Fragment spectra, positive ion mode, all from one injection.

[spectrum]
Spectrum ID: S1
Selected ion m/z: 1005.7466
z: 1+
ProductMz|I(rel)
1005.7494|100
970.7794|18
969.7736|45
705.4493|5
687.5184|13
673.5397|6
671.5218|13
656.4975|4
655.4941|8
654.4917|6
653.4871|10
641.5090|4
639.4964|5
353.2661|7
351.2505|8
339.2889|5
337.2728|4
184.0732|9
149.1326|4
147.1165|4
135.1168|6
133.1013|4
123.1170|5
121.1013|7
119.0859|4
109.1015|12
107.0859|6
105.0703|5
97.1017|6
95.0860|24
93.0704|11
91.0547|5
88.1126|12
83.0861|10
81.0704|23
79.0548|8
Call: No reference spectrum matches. Formula: undetermined. Neutral losses: HCl to 969.7736. Fragments with one fitting formula: 95.0860 C7H11+, 88.1126 C5H14N+, 81.0704 C6H9+. Observed at 661 s.

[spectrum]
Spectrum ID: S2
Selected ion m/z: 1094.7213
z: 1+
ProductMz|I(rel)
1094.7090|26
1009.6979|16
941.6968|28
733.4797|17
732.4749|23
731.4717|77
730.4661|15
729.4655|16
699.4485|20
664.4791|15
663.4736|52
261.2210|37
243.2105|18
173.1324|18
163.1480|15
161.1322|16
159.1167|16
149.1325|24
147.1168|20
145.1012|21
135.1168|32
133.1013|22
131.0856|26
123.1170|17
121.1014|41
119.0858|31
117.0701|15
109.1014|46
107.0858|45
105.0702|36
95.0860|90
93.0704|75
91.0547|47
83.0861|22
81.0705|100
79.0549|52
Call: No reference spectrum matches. Formula: undetermined. Fragments with one fitting formula: 95.0860 C7H11+, 93.0704 C7H9+, 81.0705 C6H9+. Observed at 661 s.

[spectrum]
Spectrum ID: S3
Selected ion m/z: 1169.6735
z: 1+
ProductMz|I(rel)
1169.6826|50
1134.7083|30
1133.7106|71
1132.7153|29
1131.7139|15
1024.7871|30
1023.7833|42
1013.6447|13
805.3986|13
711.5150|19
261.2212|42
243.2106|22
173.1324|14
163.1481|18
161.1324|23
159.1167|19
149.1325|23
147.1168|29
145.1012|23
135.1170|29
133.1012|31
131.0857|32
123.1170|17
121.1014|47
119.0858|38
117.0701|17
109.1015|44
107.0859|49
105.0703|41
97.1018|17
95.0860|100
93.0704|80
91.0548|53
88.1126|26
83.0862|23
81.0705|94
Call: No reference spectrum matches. Formula: undetermined. Fragments with one fitting formula: 95.0860 C7H11+, 93.0704 C7H9+, 81.0705 C6H9+. Observed at 666 s.

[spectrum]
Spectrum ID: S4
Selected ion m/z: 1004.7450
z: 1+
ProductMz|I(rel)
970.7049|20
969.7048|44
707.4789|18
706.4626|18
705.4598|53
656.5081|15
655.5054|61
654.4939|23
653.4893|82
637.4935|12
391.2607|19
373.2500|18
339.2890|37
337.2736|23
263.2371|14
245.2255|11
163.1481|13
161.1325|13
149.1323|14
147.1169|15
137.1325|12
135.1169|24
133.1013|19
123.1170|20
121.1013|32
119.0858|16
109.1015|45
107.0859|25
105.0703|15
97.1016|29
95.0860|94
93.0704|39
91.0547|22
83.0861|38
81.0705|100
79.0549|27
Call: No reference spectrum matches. Formula: undetermined. Fragments with one fitting formula: 109.1015 C8H13+, 95.0860 C7H11+, 81.0705 C6H9+. Observed at 666 s.

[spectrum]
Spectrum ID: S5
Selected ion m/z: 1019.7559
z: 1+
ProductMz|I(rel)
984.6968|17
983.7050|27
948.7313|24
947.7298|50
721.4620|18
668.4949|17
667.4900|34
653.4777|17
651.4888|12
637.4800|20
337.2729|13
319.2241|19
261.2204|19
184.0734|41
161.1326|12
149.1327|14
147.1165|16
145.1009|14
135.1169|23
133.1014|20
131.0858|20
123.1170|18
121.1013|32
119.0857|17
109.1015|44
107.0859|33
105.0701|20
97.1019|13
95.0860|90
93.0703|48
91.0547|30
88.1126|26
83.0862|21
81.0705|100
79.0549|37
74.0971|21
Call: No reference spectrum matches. Formula: undetermined. Fragments with one fitting formula: 95.0860 C7H11+, 93.0703 C7H9+, 81.0705 C6H9+. Observed at 667 s.

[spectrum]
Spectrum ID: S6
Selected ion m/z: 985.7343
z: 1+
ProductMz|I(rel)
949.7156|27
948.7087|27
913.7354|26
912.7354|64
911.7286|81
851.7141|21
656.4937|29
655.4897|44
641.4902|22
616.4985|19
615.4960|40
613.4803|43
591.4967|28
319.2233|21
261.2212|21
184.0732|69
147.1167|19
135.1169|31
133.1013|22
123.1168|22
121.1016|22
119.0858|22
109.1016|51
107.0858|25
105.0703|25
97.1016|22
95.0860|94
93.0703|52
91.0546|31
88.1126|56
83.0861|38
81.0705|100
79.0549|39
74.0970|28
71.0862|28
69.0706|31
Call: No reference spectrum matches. Formula: undetermined. Neutral losses: 2 H2O to 949.7156. Fragments with one fitting formula: 95.0860 C7H11+, 88.1126 C5H14N+, 81.0705 C6H9+. Observed at 669 s.

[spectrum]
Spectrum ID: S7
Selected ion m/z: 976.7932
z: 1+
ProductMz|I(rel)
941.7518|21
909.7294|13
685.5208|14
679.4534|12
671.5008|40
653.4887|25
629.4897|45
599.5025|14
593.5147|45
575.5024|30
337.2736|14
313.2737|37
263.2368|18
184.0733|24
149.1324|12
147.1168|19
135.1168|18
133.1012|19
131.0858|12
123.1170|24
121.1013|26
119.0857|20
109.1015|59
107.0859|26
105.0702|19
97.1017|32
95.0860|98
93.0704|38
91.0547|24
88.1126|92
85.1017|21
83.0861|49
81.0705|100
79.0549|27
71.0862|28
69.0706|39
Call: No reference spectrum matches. Formula: undetermined. Fragments with one fitting formula: 95.0860 C7H11+, 88.1126 C5H14N+, 81.0705 C6H9+. Observed at 674 s.

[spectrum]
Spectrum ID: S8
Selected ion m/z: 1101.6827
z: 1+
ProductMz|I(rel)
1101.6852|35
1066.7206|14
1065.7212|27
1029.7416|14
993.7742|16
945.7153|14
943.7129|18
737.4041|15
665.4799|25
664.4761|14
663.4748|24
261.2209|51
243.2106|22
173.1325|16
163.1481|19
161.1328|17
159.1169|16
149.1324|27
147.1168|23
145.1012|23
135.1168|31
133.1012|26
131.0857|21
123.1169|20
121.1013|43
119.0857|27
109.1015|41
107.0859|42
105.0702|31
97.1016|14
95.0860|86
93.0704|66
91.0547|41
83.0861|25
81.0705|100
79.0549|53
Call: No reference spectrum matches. Formula: undetermined. Fragments with one fitting formula: 95.0860 C7H11+, 93.0704 C7H9+, 81.0705 C6H9+. Observed at 675 s.

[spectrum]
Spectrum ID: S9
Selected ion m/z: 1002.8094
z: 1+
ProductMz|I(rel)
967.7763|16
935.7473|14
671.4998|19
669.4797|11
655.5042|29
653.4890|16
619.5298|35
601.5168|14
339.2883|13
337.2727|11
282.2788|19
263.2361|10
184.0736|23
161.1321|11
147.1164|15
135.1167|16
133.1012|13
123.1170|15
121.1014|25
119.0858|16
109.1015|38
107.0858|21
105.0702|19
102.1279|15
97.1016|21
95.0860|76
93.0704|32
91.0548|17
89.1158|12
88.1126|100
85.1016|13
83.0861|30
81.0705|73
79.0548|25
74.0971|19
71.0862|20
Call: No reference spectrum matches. Formula: undetermined. Neutral losses: H2O + NH3 to 967.7763. Fragments with one fitting formula: 95.0860 C7H11+, 88.1126 C5H14N+, 81.0705 C6H9+. Observed at 675 s.

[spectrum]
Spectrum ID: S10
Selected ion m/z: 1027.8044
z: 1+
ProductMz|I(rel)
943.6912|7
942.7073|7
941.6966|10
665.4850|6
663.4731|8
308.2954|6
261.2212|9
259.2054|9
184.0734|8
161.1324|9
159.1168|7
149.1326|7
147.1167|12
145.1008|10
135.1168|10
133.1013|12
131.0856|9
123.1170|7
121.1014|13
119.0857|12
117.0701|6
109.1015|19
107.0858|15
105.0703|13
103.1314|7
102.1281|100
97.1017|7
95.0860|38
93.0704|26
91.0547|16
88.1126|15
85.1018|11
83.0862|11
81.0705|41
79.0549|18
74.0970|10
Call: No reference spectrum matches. Formula: undetermined. Fragments with one fitting formula: 102.1281 C6H16N+, 95.0860 C7H11+, 81.0705 C6H9+. Observed at 677 s.

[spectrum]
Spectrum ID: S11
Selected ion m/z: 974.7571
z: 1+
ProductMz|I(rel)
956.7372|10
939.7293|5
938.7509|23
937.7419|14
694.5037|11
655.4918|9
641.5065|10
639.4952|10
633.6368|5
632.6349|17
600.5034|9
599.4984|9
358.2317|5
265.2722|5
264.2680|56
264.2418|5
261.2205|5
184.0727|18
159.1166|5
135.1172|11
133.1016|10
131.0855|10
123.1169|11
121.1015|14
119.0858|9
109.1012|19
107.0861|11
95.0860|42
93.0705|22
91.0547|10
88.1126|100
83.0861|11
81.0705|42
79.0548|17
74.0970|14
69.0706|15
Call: Ion formula probably C56H105NNaO10+. Another ion of the same compound would help confirm this. Observed at 679 s.

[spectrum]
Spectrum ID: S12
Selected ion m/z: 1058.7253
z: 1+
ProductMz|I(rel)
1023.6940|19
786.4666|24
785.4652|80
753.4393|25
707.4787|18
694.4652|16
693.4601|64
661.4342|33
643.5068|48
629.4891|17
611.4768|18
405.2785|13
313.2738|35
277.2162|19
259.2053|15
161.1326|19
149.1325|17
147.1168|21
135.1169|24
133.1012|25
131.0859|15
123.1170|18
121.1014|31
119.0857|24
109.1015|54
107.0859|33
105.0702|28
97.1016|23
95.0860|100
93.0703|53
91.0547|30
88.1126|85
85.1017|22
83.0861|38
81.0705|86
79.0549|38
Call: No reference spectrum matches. Formula: undetermined. Neutral losses: H2O + NH3 to 1023.6940. Fragments with one fitting formula: 95.0860 C7H11+, 88.1126 C5H14N+, 81.0705 C6H9+. Observed at 684 s.

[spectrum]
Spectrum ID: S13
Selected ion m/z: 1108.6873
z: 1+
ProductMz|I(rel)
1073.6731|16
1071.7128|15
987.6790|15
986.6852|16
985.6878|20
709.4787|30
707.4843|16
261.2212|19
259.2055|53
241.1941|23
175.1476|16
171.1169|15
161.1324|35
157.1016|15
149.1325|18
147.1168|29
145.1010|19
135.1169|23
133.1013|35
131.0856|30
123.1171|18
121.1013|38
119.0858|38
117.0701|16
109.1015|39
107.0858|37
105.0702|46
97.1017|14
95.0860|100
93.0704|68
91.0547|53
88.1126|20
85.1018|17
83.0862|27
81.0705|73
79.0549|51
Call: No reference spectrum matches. Formula: undetermined. Fragments with one fitting formula: 95.0860 C7H11+, 93.0704 C7H9+, 81.0705 C6H9+. Observed at 684 s.

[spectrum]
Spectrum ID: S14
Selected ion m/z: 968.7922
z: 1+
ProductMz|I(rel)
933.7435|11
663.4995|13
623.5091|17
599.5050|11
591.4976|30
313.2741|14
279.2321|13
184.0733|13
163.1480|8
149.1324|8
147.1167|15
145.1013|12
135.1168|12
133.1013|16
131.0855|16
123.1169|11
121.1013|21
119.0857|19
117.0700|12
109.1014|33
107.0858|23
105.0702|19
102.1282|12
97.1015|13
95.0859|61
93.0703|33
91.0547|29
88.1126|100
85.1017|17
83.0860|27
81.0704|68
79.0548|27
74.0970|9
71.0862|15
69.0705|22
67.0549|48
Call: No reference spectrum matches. Formula: undetermined. Fragments with one fitting formula: 95.0859 C7H11+, 88.1126 C5H14N+, 81.0704 C6H9+. Observed at 688 s.

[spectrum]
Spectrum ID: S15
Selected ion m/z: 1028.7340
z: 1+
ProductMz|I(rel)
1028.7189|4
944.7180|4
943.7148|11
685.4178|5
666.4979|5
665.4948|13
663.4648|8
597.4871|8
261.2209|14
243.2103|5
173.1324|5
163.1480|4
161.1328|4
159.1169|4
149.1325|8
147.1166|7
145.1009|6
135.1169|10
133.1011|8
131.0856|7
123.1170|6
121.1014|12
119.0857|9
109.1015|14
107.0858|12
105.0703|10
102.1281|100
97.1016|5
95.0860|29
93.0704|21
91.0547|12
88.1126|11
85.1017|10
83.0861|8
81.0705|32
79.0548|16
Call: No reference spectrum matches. Formula: undetermined. Fragments with one fitting formula: 102.1281 C6H16N+, 95.0860 C7H11+, 81.0705 C6H9+. Observed at 688 s.

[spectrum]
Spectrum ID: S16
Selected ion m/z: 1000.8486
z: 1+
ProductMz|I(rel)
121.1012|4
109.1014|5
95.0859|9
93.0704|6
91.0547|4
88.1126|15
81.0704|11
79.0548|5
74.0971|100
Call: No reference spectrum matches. Formula: undetermined. Fragments with one fitting formula: 88.1126 C5H14N+, 81.0704 C6H9+, 74.0971 C4H12N+. Observed at 689 s.

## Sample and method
Sample origin: Homo sapiens
Run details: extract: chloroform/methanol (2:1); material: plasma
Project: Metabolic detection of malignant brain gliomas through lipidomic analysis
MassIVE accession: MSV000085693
